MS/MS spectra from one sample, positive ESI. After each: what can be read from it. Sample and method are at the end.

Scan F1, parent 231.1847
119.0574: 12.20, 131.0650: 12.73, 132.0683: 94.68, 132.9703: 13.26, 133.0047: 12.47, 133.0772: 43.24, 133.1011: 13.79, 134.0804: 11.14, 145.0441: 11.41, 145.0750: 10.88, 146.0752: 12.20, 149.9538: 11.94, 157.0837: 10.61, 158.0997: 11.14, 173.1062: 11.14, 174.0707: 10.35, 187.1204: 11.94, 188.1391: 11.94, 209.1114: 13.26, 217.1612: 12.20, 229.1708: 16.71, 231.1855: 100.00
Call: Best ion formula, uncertain: C15H23N2+. Retention time: 261 s.

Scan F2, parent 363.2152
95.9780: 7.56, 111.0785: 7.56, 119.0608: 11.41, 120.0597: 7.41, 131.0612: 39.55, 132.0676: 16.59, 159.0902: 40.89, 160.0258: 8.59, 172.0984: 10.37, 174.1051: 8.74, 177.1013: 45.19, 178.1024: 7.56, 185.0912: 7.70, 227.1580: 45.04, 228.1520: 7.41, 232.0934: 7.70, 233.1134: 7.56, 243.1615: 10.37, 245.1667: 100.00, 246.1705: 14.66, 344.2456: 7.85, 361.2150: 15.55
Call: C22H27N4O+; most likely C22H26N4O as [M+H]+. No structure assigned. A better scan would help confirm this. Confidence 0.87. Retention time: 266 s.
Peak assignments: 119.0608: C7H7N2+ | 131.0612: C8H7N2+ | 159.0902: C10H11N2+ | 177.1013: C10H13N2O+ | 228.1520: C14H18N3+ | 243.1615: C14H19N4+ | 245.1667: C15H21N2O+

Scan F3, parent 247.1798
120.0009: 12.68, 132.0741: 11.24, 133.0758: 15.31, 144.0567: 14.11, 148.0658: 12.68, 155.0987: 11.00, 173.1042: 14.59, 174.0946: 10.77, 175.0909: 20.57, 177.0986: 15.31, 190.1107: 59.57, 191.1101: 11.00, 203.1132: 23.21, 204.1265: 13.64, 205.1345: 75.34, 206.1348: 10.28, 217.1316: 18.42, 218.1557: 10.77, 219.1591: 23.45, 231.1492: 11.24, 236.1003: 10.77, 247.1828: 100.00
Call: Mass differences fit C3H6 to 205.1345. Retention time: 266 s.

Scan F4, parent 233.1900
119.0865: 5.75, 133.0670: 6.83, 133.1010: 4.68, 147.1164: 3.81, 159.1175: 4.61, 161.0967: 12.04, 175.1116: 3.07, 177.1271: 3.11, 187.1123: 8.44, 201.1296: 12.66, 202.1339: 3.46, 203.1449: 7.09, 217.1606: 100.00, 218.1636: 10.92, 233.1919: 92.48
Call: C16H25O+; most likely C16H24O as [M+H]+. No structure assigned. Confidence 0.79. Retention time: 267 s.
Ranked candidates for C16H24O [M+H]+: 1-(3,5-ditert-butylphenyl)ethanone, CC(=O)c1cc(C(C)(C)C)cc(C(C)(C)C)c1 0.10 | none of these 0.90
Peak assignments: 119.0865: C9H11+ | 133.1010: C10H13+ | 159.1175: C12H15+ loss of C4H10O | 161.0967: C11H13O+ loss of C5H12 | 203.1449: C14H19O+ loss of C2H6 | 217.1606: C15H21O+ loss of CH4 | 233.1919: precursor

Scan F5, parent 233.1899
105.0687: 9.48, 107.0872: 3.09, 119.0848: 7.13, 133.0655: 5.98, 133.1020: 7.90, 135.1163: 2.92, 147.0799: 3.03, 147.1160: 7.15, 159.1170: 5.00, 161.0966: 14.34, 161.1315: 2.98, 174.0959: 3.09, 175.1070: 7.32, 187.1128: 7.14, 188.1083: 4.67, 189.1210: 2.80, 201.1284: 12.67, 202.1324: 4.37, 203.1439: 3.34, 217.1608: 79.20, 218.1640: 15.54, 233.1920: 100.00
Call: C16H25O+; most likely C16H24O as [M+H]+. No structure assigned. Confidence 0.78. Retention time: 268 s.
Ranked candidates for C16H24O [M+H]+: 1-(3,5-ditert-butylphenyl)ethanone, CC(=O)c1cc(C(C)(C)C)cc(C(C)(C)C)c1 0.10 | none of these 0.90
Peak assignments: 105.0687: C8H9+ | 119.0848: C9H11+ | 133.0655: C9H9O+ | 133.1020: C10H13+ | 147.1160: C11H15+ loss of C5H10O | 159.1170: C12H15+ loss of C4H10O | 161.0966: C11H13O+ loss of C5H12 | 203.1439: C14H19O+ loss of C2H6 | 217.1608: C15H21O+ loss of CH4 | 233.1920: precursor

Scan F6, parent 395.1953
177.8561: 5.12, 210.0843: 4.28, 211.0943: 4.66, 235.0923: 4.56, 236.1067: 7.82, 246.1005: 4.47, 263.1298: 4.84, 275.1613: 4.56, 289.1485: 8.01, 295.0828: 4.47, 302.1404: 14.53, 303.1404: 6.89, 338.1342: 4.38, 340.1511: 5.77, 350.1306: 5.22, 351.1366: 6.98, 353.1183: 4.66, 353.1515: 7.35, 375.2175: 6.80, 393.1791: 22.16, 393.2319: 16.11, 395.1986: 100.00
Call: Mass differences fit C3H6 to 353.1515. Retention time: 269 s.

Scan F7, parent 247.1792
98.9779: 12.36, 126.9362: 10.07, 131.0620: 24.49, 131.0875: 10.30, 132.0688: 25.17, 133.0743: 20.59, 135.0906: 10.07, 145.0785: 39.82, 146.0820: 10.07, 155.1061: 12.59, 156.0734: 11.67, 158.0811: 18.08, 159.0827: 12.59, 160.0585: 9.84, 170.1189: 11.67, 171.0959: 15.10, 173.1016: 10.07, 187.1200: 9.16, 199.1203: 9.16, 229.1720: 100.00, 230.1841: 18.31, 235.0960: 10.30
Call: No confident match or formula. Retention time: 271 s.

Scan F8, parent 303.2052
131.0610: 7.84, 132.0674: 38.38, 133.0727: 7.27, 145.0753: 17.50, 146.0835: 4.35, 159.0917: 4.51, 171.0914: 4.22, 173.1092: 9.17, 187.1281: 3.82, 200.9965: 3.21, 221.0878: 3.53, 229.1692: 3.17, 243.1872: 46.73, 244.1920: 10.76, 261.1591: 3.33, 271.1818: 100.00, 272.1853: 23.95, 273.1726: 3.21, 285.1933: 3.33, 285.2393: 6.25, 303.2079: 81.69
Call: C18H27N2O2+; most likely C18H26N2O2 as [M+H]+. No structure assigned. Confidence 0.72. Retention time: 272 s.
Ranked candidates for C18H26N2O2 [M+H]+: COC(=O)CCCCCCCCCc1nc2ccccc2[nH]1 (in silico) 0.09 | COC(=O)CCCCCCCCCc1cccc2cncn12 (in silico) 0.06 | none of these 0.85
Peak assignments: 131.0610: C8H7N2+ | 145.0753: C9H9N2+ | 159.0917: C10H11N2+ | 171.0914: C11H11N2+ | 173.1092: C11H13N2+ | 243.1872: C16H23N2+ loss of C2H4O2 | 271.1818: C17H23N2O+ loss of CH4O | 303.2079: precursor

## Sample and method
Mass spectrometer: impact
Sample: extract: carbon solid-phase filter; material: sea surface water; method: injection 20 uL
Data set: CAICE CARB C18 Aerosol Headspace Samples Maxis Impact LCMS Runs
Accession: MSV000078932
